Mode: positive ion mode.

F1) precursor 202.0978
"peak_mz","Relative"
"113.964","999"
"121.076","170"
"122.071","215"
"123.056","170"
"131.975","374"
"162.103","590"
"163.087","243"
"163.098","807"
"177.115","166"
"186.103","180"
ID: Ion formula probably C11H12N3O+. This scan alone may not settle the call. Some main peaks are unassigned, so the spectrum may be mixed. tR 704 s.

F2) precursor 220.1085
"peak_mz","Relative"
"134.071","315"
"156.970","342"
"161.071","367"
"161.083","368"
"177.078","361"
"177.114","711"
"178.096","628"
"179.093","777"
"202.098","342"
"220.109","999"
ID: Ion formula probably C11H14N3O2+. Another ion of the same compound would help confirm this. tR 705 s.
Peak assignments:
134.071 C7H8N3+ (loss of C4H6O2)
161.071 C9H9N2O+ (loss of C2H5NO)
161.083 C10H11NO+•
177.078 C10H11NO2+•
202.098 C11H12N3O+ (loss of H2O)
220.109 C11H14N3O2+ precursor

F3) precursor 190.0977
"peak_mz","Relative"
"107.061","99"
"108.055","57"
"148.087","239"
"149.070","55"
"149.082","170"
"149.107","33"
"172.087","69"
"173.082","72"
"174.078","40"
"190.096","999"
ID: Ion C10H12N3O+, likely [M+H]+ of C10H11N3O; structure open. tR 705 s.
Ranked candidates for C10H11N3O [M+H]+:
0.10 Cc1cc(C)n2c(=O)cc(C)nc2n1 (in silico)
0.90 something else
Peak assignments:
107.061 C6H7N2+ (loss of C4H5NO)
108.055 C5H6N3+ (loss of C5H6O)
148.087 C8H10N3+ (loss of C2H2O)
149.070 C8H9N2O+ (loss of C2H3N)
172.087 C10H10N3+ (loss of H2O)
174.078 C10H10N2O+•
190.096 C10H12N3O+ precursor

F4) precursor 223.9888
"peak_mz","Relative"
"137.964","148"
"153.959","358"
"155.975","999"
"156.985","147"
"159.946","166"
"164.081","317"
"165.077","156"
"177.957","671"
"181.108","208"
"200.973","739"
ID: Likely inorganic or metal-containing ion. tR 705 s.

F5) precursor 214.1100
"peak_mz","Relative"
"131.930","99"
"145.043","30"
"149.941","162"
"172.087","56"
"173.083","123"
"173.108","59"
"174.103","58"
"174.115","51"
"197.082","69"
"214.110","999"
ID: Ion formula probably C11H12N5+. This scan alone may not settle the call. tR 706 s.

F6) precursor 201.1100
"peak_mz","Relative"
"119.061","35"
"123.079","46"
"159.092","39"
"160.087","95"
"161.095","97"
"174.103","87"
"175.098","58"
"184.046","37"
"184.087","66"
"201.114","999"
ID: No confident formula. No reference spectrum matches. tR 706 s.

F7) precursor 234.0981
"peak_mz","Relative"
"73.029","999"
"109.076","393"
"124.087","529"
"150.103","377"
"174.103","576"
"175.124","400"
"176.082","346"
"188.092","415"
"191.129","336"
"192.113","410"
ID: Composition C9H16NO6+; not identified further. This scan alone may not settle the call. tR 706 s.

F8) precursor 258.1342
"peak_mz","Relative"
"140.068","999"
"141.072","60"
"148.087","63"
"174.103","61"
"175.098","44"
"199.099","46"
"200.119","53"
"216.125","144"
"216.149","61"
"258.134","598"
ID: Losses from the precursor: C2H2O to 216.125. No confident formula. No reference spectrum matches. tR 706 s.

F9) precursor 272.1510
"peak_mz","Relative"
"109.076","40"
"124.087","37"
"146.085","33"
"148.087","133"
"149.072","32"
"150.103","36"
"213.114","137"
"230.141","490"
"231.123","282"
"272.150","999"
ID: Composition C14H18N5O+; not identified further. Another ion of the same compound would help confirm this. tR 707 s.
Peak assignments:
109.076 C6H9N2+
124.087 C6H10N3+
148.087 C8H10N3+
149.072 C8H9N2O+
150.103 C8H12N3+
213.114 C12H13N4+ (loss of C2H5NO)
231.123 C12H15N4O+ (loss of C2H3N)
272.150 C14H18N5O+ precursor

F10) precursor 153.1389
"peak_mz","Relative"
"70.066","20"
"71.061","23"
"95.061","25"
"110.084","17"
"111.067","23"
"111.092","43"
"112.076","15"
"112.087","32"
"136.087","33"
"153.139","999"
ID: Ion formula probably C9H17N2+. tR 708 s.
Peak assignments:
70.066 C4H8N+ (loss of C5H9N)
71.061 C3H7N2+ (loss of C6H10)
95.061 C5H7N2+ (loss of C4H10)
111.092 C6H11N2+ (loss of C3H6)
153.139 C9H17N2+ precursor

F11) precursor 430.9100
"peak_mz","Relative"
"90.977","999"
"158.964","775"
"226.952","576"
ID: Likely inorganic or metal-containing ion. tR 709 s.

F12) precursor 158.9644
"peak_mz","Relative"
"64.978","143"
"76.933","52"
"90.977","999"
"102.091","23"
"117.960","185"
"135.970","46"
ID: Likely inorganic or metal-containing ion. tR 709 s.

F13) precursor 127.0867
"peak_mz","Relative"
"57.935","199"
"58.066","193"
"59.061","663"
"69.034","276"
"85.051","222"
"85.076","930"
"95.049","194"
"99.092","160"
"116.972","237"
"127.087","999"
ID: Ion C6H11N2O+, likely [M+H]+ of C6H10N2O; structure open. tR 710 s.
Ranked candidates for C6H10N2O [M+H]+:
0.45 2,4-dimethyl-4,5-dihydro-1H-pyrimidin-6-one, CC1=NC(C)CC(=O)N1
0.06 2-methyl-1,4,5,6-tetrahydro-1,3-diazepin-7-one, CC1=NCCCC(=O)N1
0.49 something else
Peak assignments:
58.066 C3H8N+ (loss of C3H3NO)
59.061 C2H7N2+ (loss of C4H4O)
69.034 C4H5O+ (loss of C2H6N2)
85.076 C4H9N2+ (loss of C2H2O)
99.092 C5H11N2+ (loss of CO)
127.087 C6H11N2O+ precursor

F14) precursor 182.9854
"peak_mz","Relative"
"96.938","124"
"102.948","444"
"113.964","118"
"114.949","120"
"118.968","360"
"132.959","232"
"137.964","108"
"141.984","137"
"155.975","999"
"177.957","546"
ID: Likely inorganic or metal-containing ion. tR 710 s.

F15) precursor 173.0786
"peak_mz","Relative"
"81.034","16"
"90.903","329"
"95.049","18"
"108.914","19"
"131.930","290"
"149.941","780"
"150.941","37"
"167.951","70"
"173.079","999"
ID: Likely inorganic or metal-containing ion. tR 710 s.

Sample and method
Instrument: Q Exactive
Run details: run type: blank
Dataset: SEED - Saliva Dataset
Keywords: saliva, human, SEED
